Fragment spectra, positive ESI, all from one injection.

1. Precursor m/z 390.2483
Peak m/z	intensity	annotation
81.0704	3
84.0814	3
102.0917	66	C5H12NO+
103.0950	4
123.1170	10	C9H15+
128.1069	3
149.0233	100	C8H5O3+
150.0266	5
167.0339	13	C8H7O4+
390.2482	39	precursor
Call: C19H36NO7+; most likely C19H35NO7 as [M+H]+. No structure assigned. Estimated probability 0.82. Eluted at 1.7 min.
Structure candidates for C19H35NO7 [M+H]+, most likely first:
- CC1(C)CC(OC(=O)CCC(=O)OCCOCCO)CC(C)(C)N1CCO (in silico): 16%
- none of these: 84%

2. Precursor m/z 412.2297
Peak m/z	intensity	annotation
102.0918	46	C5H12NO+
128.1073	28	C7H14NO+
140.0703	7	C7H10NO2+
184.0758	7	C12H10NO+
184.1727	9
229.0476	5
229.0680	79	C8H14NaO6+ loss of C11H21NO
230.0747	8
301.1452	8
412.2299	100	precursor
Call: C19H35NNaO7+; most likely C19H35NO7 as [M+Na]+. No structure assigned. This ion alone may not settle the call. Estimated probability 0.77. Eluted at 1.8 min.

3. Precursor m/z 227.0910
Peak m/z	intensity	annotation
90.9771	50
123.0807	32	C8H11O+ loss of C3H4O4
139.0755	17	C8H11O2+ loss of C3H4O3
166.0623	18	C9H10O3+•
167.0701	100	C9H11O3+ loss of C2H4O2
169.0860	17	C9H13O3+ loss of C2H2O2
178.0624	56	C10H10O3+•
195.0654	23	C10H11O4+ loss of CH4O
209.0805	49	C11H13O4+ loss of H2O
227.0902	33	precursor
Call: C11H15O5+; most likely C11H14O5 as [M+H]+. No structure assigned. Estimated probability 0.81. Eluted at 1.9 min.

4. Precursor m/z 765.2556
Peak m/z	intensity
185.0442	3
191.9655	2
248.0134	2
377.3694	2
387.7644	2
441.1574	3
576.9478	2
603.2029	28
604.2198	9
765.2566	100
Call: Tentative composition C34H46NaO18+. A better scan would help confirm this. Eluted at 2.3 min.

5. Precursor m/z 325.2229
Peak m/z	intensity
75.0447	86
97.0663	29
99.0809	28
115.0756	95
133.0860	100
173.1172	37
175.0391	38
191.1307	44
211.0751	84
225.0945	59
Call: Small ions: 133.0860 C6H13O3+, 115.0756 C6H11O2+, 99.0809 C6H11O+, 75.0447 C3H7O2+. Tentative formulas, best first: C15H33O7+ 0.21; C16H29N4O3+ 0.13. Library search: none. Eluted at 2.4 min.

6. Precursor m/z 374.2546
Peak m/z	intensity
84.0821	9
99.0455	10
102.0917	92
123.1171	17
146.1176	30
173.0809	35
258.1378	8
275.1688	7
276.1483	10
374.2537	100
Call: Small ions: 146.1176 C7H16NO2+, 123.1171 C9H15+, 102.0917 C5H12NO+. Tentative formulas, best first: C19H36NO6+ 0.17. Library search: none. Eluted at 2.4 min.

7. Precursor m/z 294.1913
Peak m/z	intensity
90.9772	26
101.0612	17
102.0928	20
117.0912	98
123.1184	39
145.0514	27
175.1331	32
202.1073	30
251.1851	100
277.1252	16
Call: Tentative composition C13H28NO6+. The call may need more than this one scan. Eluted at 2.5 min.

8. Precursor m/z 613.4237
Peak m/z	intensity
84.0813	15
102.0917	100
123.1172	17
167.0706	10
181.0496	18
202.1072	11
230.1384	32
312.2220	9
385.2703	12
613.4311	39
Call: Small ions: 123.1172 C9H15+, 102.0917 C5H12NO+, 84.0813 C5H10N+. No formula scored well. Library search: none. Eluted at 2.5 min.

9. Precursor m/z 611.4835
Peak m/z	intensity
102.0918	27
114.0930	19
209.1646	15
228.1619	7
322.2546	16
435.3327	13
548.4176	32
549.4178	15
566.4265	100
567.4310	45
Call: Neutral losses: C2H7N to 566.4265. Small ions: 102.0918 C5H12NO+. No formula scored well. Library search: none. Eluted at 2.6 min.

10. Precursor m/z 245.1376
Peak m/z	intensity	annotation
83.0860	27	C6H11+ loss of C6H10O5
97.1015	80	C7H13+ loss of C5H8O5
107.0858	26	C8H11+ loss of C4H10O5
124.0870	71
125.0977	100
171.1021	14	C9H15O3+ loss of C3H6O2
189.1119	95	C9H17O4+ loss of C3H4O
190.1154	16
227.1273	40	C12H19O4+ loss of H2O
245.1379	89	precursor
Call: The ion is C12H21O5+. This ion alone may not settle the call. Estimated probability 0.91. Eluted at 2.7 min.

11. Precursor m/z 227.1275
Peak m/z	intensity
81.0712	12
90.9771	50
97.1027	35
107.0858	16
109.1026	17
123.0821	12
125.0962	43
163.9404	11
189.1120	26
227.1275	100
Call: The ion is C12H19O4+. A better scan would help confirm this. Eluted at 2.7 min.

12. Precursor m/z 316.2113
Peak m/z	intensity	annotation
81.0704	23	C6H9+
95.0859	5	C7H11+
99.0445	6	C5H7O2+
102.0917	16	C5H12NO+
115.0392	19	C5H7O3+
123.1169	100	C9H15+ loss of C7H15NO5
124.1202	10
133.0495	7	C5H9O4+ loss of C11H21NO
192.0276	4
316.2116	37	precursor
Call: C16H30NO5+; most likely C16H29NO5 as [M+H]+. No structure assigned. Class: Fatty Acyls. Estimated probability 0.87. Eluted at 2.7 min.
Structure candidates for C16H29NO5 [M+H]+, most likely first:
- COC(=O)CCC(=O)OC1CC(C)(C)N(CCO)C(C)(C)C1 (in silico): 16%
- COC(=O)CCC(=O)OCCN1C(C)(C)CC(O)CC1(C)C: 6%
- none of these: 78%

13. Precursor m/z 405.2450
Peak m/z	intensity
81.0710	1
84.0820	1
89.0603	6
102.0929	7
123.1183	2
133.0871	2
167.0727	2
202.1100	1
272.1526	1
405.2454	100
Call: Small ions: 89.0603 C4H9O2+. No formula scored well. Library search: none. Eluted at 2.8 min.

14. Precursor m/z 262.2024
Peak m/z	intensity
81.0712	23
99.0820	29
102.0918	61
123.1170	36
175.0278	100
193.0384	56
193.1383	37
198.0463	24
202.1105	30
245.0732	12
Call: Small ions: 102.0918 C5H12NO+. No formula scored well. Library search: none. Eluted at 2.8 min.

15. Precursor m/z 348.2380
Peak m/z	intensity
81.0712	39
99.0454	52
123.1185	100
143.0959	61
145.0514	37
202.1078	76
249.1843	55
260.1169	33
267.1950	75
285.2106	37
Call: Small ions: 145.0514 C7H5N4+. No formula scored well. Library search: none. Eluted at 2.9 min.

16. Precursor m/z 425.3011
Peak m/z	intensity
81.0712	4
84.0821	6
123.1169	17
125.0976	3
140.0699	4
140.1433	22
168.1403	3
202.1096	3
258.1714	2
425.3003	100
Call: Small ions: 140.1433 C9H18N+, 123.1169 C9H15+. Tentative formulas, best first: C23H41N2O5+ 0.14. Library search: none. Eluted at 3.0 min.

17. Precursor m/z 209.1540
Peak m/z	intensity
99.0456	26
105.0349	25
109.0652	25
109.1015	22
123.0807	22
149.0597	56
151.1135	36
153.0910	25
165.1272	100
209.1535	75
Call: The ion is C13H21O2+. A better scan would help confirm this. Eluted at 3.1 min.

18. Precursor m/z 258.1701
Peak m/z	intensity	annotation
86.0615	37
95.0860	37	C7H11+ loss of C6H13NO4
102.0927	16
104.0710	33	C4H10NO2+ loss of C9H14O2
109.1026	15
137.0980	20
140.0700	24	C7H10NO2+ loss of C6H14O2
155.1066	100	C9H15O2+ loss of C4H9NO2
222.1521	12
240.1631	16
Call: The ion is C13H24NO4+. A better scan would help confirm this. Estimated probability 0.97. Eluted at 3.2 min.

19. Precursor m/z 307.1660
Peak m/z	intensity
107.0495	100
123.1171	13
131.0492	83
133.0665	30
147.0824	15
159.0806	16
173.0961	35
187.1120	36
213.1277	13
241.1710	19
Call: Small ions: 123.1171 C9H15+, 107.0495 C7H7O+. Tentative formulas, best first: C16H23N2O4+ 0.17. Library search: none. Eluted at 3.3 min.

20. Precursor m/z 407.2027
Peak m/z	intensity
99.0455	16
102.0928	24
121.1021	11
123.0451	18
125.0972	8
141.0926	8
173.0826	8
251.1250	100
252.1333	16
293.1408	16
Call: Small ions: 173.0826 C9H9N4+, 121.1021 C9H13+. No formula scored well. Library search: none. Eluted at 3.4 min.

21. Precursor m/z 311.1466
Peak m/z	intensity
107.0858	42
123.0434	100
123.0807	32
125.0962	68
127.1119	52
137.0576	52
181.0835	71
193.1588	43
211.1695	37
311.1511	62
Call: Small ions: 127.1119 C8H15O+, 125.0962 C8H13O+, 123.0807 C8H11O+, 107.0858 C8H11+. No formula scored well. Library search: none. Eluted at 3.4 min.

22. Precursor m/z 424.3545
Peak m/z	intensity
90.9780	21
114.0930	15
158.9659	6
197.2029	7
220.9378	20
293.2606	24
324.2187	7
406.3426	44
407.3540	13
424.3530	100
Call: No formula scored well. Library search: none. Eluted at 3.8 min.

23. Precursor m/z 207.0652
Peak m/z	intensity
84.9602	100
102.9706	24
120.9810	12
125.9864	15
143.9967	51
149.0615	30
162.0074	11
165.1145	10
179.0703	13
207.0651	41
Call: Tentative composition C11H11O4+. A better scan would help confirm this. Much of the strong signal is not assigned to this ion. Eluted at 3.9 min.

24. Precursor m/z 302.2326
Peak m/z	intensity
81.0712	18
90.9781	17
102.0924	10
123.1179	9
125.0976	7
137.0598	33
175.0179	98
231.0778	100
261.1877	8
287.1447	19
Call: Tentative composition C16H32NO4+. Much of the strong signal is not assigned to this ion. Eluted at 4.0 min.

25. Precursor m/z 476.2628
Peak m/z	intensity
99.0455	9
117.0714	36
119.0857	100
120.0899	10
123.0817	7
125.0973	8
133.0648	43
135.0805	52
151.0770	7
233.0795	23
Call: Small ions: 135.0805 C9H11O+, 119.0857 C9H11+. No formula scored well. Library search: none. Eluted at 4.0 min.

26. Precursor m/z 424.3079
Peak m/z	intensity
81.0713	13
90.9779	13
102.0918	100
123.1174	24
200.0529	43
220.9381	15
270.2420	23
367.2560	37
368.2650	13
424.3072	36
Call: Small ions: 123.1174 C9H15+, 102.0918 C5H12NO+. No formula scored well. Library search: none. Eluted at 4.2 min.

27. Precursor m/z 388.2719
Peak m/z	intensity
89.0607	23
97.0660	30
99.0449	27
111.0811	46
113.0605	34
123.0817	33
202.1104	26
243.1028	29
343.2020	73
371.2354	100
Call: Small ions: 113.0605 C6H9O2+, 111.0811 C7H11O+, 99.0449 C5H7O2+. No formula scored well. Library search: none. Eluted at 4.2 min.

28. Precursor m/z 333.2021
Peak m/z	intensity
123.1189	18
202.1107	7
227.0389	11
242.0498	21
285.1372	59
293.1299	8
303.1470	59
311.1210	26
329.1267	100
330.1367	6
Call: Tentative composition C18H30NaO4+. This ion alone may not settle the call. Much of the strong signal is not assigned to this ion. Eluted at 4.2 min.

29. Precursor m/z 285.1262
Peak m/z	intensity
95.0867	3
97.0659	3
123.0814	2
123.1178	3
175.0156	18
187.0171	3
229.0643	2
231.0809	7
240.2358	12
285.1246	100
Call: Neutral losses: C4H8 to 229.0643. Small ions: 123.1178 C9H15+, 123.0814 C8H11O+. No formula scored well. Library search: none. Eluted at 4.3 min.

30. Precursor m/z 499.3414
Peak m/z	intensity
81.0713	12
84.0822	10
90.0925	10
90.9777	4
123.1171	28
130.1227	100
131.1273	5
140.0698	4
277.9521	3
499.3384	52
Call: Small ions: 130.1227 C7H16NO+, 123.1171 C9H15+. No formula scored well. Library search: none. Eluted at 4.4 min.

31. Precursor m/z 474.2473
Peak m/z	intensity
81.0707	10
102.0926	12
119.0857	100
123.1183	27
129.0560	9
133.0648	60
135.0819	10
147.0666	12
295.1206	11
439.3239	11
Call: Small ions: 147.0666 C7H7N4+, 119.0857 C9H11+, 81.0707 C6H9+. No formula scored well. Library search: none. Eluted at 4.5 min.

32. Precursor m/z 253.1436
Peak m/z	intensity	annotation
81.0712	20
95.0870	22
107.0867	8	C8H11+ loss of C6H10O4
109.1026	17
121.1024	8	C9H13+ loss of C5H8O4
125.0975	8
137.0972	8	C9H13O+ loss of C5H8O3
139.0764	7	C8H11O2+ loss of C6H10O2
195.1377	53	C12H19O2+ loss of C2H2O2
253.1429	100	precursor
Call: Tentative composition C14H21O4+. Estimated probability 0.89. Eluted at 4.5 min.

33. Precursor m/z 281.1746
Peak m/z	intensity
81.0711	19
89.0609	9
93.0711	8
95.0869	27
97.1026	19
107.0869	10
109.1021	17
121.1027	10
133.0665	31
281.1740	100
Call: Tentative composition C16H25O4+. Eluted at 4.6 min.

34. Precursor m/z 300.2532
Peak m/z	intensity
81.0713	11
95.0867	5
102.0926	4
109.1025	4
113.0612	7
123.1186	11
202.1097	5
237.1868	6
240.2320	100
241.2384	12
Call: Neutral losses: C2H4O2 to 240.2320. Tentative formulas, best first: C17H34NO3+ 0.10. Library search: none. Eluted at 4.6 min.

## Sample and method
Source: Homo sapiens
Mass spectrometer: Q Exactive
Preparation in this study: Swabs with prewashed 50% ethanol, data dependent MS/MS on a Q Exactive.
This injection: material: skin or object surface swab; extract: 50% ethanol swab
Dataset: MS Group 4 Person 4.1 through 4.4
